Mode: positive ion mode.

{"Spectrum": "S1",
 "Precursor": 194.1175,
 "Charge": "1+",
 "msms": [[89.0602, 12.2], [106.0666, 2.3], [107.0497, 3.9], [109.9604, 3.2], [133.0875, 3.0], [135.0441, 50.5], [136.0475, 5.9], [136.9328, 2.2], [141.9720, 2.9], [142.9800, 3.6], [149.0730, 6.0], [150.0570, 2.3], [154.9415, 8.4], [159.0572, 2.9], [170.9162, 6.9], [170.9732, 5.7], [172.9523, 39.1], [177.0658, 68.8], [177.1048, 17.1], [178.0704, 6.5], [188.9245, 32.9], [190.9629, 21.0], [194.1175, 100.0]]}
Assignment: The ion is C11H16NO2+. Elutes at 69 s.

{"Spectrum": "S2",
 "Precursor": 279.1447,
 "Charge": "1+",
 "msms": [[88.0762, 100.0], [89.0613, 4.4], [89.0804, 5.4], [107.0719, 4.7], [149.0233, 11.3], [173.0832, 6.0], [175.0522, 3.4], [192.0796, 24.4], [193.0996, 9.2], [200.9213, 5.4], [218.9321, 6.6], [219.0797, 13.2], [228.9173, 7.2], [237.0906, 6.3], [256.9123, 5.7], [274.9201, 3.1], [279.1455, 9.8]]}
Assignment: Ion C13H19N4O3+, likely [M+H]+ of C13H18N4O3; structure open. Elutes at 69 s.
Peak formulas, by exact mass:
  88.0762 C4H10NO+ (C9H9N3O2 lost)
  107.0719 C4H11O3+ (C9H8N4 lost)
  149.0233 C8H5O3+ (C5H14N4 lost)
  173.0832 C9H9N4+ (C4H10O3 lost)
  193.0996 C10H13N2O2+ (C3H6N2O lost)
  279.1455 C13H19N4O3+ precursor

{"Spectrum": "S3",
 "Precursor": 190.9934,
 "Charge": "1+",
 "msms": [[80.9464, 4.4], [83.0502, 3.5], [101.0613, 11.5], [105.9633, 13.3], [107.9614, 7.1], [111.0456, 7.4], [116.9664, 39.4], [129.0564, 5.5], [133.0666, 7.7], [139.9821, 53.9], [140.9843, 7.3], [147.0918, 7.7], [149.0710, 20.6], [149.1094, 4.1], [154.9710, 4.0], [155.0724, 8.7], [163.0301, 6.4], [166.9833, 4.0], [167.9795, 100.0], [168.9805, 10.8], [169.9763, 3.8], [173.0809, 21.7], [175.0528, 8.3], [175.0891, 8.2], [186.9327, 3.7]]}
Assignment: Reads as inorganic or metal-containing ion. Elutes at 69 s.

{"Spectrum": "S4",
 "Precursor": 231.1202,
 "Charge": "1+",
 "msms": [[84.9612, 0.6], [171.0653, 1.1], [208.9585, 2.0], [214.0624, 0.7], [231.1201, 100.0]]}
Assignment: Tentative composition C9H20NaO5+. This scan alone may not settle the call. Elutes at 69 s.

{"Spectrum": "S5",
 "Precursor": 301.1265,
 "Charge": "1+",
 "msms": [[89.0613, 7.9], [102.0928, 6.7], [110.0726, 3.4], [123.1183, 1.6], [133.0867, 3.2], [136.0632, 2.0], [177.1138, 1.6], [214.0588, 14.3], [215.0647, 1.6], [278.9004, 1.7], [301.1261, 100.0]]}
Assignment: Ion C13H18N4NaO3+, likely [M+Na]+ of C13H18N4O3; structure open. This ion alone may not settle the call. Elutes at 69 s.
Peak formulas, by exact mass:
  102.0928 C5H12NO+ (C8H6N3NaO2 lost)
  110.0726 C5H8N3+ (C8H10NNaO3 lost)
  123.1183 C9H15+ (C4H3N4NaO3 lost)
  214.0588 C9H9N3NaO2+ (C4H9NO lost)
  301.1261 C13H18N4NaO3+ precursor

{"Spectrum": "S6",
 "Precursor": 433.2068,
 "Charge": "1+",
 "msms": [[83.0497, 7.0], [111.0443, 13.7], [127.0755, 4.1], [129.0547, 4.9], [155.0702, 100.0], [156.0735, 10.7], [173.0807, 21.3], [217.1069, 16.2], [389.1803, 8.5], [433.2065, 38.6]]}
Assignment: Tentatively 1,4,7,14,17,20-hexaoxacyclohexacosane-8,13,21,26-tetrone, O=C1CCCCC(=O)OCCOCCOC(=O)CCCCC(=O)OCCOCCO1 (C20H32O10, [M+H]+). Likely class: Carboxylic acids and derivatives. Elutes at 70 s.
Structure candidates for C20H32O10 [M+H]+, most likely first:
  1,4,7,14,17,20-hexaoxacyclohexacosane-8,13,21,26-tetrone, O=C1CCCCC(=O)OCCOCCOC(=O)CCCCC(=O)OCCOCCO1, p=67%
  other, p=33%
Peak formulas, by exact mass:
  83.0497 C5H7O+
  111.0443 C6H7O2+
  127.0755 C7H11O2+
  129.0547 C6H9O3+
  173.0807 C8H13O4+
  217.1069 C10H17O5+
  389.1803 C18H29O9+ (C2H4O lost)
  433.2065 C20H33O10+ precursor

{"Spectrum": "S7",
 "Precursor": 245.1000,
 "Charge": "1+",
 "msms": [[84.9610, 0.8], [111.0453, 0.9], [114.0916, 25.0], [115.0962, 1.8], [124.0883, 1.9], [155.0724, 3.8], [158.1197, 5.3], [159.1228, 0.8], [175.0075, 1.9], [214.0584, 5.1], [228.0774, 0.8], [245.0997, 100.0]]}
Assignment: Tentative composition C10H14N4NaO2+. This scan alone may not settle the call. Elutes at 70 s.
Peak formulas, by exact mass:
  114.0916 C6H12NO+ (C4H2N3NaO lost)
  124.0883 C6H10N3+ (C4H4NNaO2 lost)
  214.0584 C9H9N3NaO2+ (CH5N lost)
  245.0997 C10H14N4NaO2+ precursor

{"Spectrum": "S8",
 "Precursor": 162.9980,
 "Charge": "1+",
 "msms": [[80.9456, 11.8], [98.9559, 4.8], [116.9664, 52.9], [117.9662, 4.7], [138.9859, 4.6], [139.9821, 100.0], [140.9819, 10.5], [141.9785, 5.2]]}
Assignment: Reads as inorganic or metal-containing ion. Elutes at 70 s.

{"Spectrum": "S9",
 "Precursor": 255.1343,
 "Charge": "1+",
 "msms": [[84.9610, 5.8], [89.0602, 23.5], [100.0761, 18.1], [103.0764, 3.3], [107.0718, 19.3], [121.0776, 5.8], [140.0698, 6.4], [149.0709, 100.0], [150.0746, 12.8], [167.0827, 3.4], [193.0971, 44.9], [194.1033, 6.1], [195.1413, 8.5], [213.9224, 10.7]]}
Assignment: [M+H]+ of C12H18N2O4; a weak lead is Cc1ccc(NC(=O)OCCOCCO)cc1N or something close to it. Likely class: Benzene and substituted derivatives. Elutes at 71 s.
Structure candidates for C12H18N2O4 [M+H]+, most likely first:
  Cc1ccc(NC(=O)OCCOCCO)cc1N, p=39%
  Cc1ccc(N)cc1NC(=O)OCCOCCO, p=21%
  Cc1c(N)cccc1NC(=O)OCCOCCO, p=15%
  other, p=25%
Peak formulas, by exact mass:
  89.0602 C4H9O2+ (C8H10N2O2 lost)
  100.0761 C5H10NO+ (C7H9NO3 lost)
  107.0718 C4H11O3+ (C8H8N2O lost)
  121.0776 C7H9N2+ (C5H10O4 lost)
  140.0698 C7H10NO2+ (C5H9NO2 lost)
  149.0709 C8H9N2O+ (C4H10O3 lost)
  193.0971 C10H13N2O2+ (C2H6O2 lost)

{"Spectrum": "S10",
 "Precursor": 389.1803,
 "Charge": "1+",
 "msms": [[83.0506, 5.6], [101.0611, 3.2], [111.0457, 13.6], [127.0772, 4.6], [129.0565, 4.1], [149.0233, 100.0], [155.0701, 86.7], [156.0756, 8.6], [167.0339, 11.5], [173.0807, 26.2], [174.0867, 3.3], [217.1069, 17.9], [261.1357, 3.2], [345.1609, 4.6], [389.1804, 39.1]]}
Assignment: Tentatively 1,4,7,14,17-pentaoxacyclotricosane-8,13,18,23-tetrone, O=C1CCCCC(=O)OCCOC(=O)CCCCC(=O)OCCOCCO1 (C18H28O9, [M+H]+). Elutes at 71 s.
Structure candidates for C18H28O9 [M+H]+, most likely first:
  1,4,7,14,17-pentaoxacyclotricosane-8,13,18,23-tetrone, O=C1CCCCC(=O)OCCOC(=O)CCCCC(=O)OCCOCCO1, p=65%
  other, p=35%
Peak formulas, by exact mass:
  83.0506 C5H7O+
  111.0457 C6H7O2+
  127.0772 C7H11O2+
  129.0565 C6H9O3+
  149.0233 C8H5O3+
  167.0339 C8H7O4+
  173.0807 C8H13O4+
  217.1069 C10H17O5+ (C8H12O4 lost)
  389.1804 C18H29O9+ precursor

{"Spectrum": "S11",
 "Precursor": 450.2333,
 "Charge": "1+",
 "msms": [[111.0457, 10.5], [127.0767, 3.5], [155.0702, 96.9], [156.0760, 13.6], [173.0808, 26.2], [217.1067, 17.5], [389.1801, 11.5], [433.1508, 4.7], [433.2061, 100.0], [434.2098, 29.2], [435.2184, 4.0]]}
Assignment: Likely 1,4,7,14,17,20-hexaoxacyclohexacosane-8,13,21,26-tetrone, O=C1CCCCC(=O)OCCOCCOC(=O)CCCCC(=O)OCCOCCO1 (C20H32O10, [M+NH4]+). Likely class: Carboxylic acids and derivatives. Elutes at 71 s.
Structure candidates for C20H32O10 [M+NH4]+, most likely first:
  1,4,7,14,17,20-hexaoxacyclohexacosane-8,13,21,26-tetrone, O=C1CCCCC(=O)OCCOCCOC(=O)CCCCC(=O)OCCOCCO1, p=73%
  other, p=27%
Peak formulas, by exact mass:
  111.0457 C6H7O2+
  173.0808 C8H13O4+
  217.1067 C10H17O5+
  389.1801 C18H29O9+ (C2H7NO lost)
  433.2061 C20H33O10+ (NH3 lost)

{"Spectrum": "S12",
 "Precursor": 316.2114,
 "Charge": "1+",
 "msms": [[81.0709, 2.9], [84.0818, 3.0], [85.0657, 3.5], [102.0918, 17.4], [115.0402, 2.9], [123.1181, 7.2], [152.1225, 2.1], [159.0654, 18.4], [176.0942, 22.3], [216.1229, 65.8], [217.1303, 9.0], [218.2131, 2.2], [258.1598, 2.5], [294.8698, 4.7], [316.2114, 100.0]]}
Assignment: Tentatively COC(=O)CCC(=O)OCCN1C(C)(C)CC(O)CC1(C)C (C16H29NO5, [M+H]+). Elutes at 71 s.
Structure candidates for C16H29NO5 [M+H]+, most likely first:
  COC(=O)CCC(=O)OCCN1C(C)(C)CC(O)CC1(C)C, p=64%
  C=C(CC(=O)OC)OOCCN1C(C)(C)CC(O)CC1(C)C, p=6%
  COC(=O)CCC(=O)OCCN1C(C)(C)CCC(O)C1(C)C, p=3%
  other, p=27%
Peak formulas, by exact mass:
  81.0709 C6H9+
  84.0818 C5H10N+
  85.0657 C5H9O+
  102.0918 C5H12NO+
  115.0402 C5H7O3+
  123.1181 C9H15+ (C7H15NO5 lost)
  159.0654 C7H11O4+ (C9H19NO lost)
  216.1229 C10H18NO4+ (C6H12O lost)
  316.2114 C16H30NO5+ precursor

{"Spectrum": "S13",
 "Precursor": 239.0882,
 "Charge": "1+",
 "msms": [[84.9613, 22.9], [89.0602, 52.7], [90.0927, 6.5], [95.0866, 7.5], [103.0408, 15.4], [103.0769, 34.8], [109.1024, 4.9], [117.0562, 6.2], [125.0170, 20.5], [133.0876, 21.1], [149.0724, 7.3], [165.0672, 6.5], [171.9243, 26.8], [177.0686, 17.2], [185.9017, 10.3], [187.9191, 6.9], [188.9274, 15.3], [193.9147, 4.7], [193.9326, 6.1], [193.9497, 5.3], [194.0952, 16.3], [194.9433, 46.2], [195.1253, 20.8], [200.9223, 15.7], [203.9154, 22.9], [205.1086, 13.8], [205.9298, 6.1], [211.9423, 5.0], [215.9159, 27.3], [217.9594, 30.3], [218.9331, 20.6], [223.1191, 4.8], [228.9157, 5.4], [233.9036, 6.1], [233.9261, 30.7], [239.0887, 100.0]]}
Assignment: Tentative composition C10H16NaO5+. This ion alone may not settle the call. Much of the strong signal is not assigned to this ion. Elutes at 72 s.

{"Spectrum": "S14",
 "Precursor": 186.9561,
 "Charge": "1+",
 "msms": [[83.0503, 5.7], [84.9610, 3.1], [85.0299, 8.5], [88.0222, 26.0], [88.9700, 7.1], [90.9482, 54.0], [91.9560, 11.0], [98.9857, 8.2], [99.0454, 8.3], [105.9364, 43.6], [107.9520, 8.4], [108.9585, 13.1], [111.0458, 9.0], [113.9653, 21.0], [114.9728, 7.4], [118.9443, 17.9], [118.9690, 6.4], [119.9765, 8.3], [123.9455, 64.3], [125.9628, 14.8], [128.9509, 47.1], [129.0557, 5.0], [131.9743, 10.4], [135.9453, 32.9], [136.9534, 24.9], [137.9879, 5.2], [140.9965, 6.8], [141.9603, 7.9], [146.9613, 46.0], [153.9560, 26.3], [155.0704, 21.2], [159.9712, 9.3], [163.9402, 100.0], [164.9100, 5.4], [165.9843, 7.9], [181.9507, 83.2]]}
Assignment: Reads as inorganic or metal-containing ion. Elutes at 72 s.

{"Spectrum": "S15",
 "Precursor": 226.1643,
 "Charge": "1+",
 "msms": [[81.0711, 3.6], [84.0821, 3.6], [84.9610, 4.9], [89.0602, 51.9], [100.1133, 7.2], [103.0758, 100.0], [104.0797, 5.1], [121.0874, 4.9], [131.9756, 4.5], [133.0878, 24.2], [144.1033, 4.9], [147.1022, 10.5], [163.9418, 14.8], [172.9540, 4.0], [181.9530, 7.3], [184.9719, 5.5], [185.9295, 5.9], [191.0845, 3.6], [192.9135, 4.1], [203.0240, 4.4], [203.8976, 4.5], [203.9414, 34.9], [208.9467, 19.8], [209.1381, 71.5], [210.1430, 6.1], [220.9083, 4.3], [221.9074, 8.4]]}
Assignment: Likely COCCOCCOCCOCCO (C9H20O5, [M+NH4]+). Likely class: Organooxygen compounds. Elutes at 72 s.
Structure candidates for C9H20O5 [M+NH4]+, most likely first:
  COCCOCCOCCOCCO, p=80%
  other, p=20%
Peak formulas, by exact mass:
  89.0602 C4H9O2+ (C5H15NO3 lost)
  103.0758 C5H11O2+ (*CCOCCOC)
  121.0874 C5H13O3+ (C4H11NO2 lost)
  147.1022 C7H15O3+ (*CCOCCOCCOC)
  209.1381 C9H21O5+ (NH3 lost)

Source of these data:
Species: Homo sapiens
Acquired on: Q Exactive
Study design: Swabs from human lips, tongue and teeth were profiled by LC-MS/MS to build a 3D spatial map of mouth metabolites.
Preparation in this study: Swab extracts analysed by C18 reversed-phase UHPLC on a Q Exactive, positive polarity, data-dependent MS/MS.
Method: C18 RP-UHPLC, Q Exactive, positive mode
Material: mouth swab
Data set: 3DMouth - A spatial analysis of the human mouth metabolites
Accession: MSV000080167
